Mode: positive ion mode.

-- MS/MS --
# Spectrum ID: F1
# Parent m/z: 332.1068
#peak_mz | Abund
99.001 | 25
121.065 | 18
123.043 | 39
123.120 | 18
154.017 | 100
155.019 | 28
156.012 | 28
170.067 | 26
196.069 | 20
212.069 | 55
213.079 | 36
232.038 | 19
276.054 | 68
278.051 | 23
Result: Ion C18H19ClNO3+, likely [M+H]+ of C18H18ClNO3; structure open. This scan alone may not settle the call. Confidence 0.70. Retention time: 333 s.
Peak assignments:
  m/z 99.001 C5H4Cl+
  m/z 121.065 C8H9O+
  m/z 123.043 C7H7O2+
  m/z 212.069 C13H10NO2+
Chance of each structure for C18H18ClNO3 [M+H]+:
  benzyl N-[(2S)-4-chloro-3-oxo-1-phenylbutan-2-yl]carbamate, O=C(NC(Cc1ccccc1)C(=O)CCl)OCc1ccccc1 (0.27)
  something else (0.73)

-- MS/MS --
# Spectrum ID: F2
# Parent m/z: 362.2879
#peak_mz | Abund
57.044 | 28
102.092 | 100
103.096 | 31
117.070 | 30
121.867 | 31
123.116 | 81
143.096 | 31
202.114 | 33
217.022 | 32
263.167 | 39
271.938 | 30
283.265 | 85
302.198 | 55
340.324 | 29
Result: Ion formula probably C19H40NO5+. This scan alone may not settle the call. Much of the strong signal is not assigned to this ion. Retention time: 337 s.

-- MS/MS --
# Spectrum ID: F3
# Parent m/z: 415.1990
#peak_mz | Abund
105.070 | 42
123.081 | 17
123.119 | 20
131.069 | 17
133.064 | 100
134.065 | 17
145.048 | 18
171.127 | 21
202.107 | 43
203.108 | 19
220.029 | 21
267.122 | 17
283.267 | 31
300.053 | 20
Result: Ion formula probably C26H27N2O3+. This scan alone may not settle the call. Much of the strong signal is not assigned to this ion. Retention time: 340 s.

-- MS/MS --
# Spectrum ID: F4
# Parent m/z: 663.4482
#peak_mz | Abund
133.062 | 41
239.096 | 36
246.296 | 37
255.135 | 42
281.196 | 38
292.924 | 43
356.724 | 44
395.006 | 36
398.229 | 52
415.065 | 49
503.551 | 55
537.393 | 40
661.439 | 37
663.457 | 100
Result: Ion formula probably C42H64O4P+. This scan alone may not settle the call. Much of the strong signal is not assigned to this ion. Retention time: 393 s.

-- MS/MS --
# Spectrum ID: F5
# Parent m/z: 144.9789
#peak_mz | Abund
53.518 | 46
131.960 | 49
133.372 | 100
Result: Reads as inorganic or metal-containing ion. This scan alone may not settle the call. Confidence 0.72. Retention time: 403 s.

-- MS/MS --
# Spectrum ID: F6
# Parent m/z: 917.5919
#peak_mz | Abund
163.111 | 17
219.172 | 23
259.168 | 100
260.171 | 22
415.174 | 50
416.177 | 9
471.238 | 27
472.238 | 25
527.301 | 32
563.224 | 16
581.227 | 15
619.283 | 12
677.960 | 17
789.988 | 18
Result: Ion formula probably C56H87O6P2+. This ion alone may not settle the call. Confidence 0.51. Retention time: 497 s.
Peak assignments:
  m/z 163.111 C11H15O+
  m/z 219.172 C15H23O+
  m/z 259.168 C17H23O2+
  m/z 581.227 C32H39O6P2+

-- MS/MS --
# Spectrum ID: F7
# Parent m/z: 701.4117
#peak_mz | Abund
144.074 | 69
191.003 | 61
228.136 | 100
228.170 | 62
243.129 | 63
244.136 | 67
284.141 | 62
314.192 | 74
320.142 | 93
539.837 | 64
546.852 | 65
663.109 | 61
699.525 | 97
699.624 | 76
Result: Ion formula probably C42H63KO4P+. This ion alone may not settle the call. Retention time: 515 s.

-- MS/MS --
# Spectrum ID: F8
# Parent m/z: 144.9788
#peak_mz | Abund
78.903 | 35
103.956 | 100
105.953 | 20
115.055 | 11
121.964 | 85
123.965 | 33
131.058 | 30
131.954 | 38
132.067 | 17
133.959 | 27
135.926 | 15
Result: Reads as inorganic or metal-containing ion. This scan alone may not settle the call. Confidence 0.56. Retention time: 519 s.

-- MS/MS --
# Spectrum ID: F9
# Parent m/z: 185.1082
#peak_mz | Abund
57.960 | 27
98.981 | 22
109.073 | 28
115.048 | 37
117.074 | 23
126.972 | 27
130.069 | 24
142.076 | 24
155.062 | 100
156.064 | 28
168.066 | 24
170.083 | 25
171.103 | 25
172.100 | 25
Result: Ion formula probably C12H13N2+. This scan alone may not settle the call. Much of the strong signal is not assigned to this ion. Retention time: 524 s.

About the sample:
MS platform: maXis
Sample: run type: standard; dose: 10 µM; extract: methanol
Dataset: NIH Pharmacologically Active Library
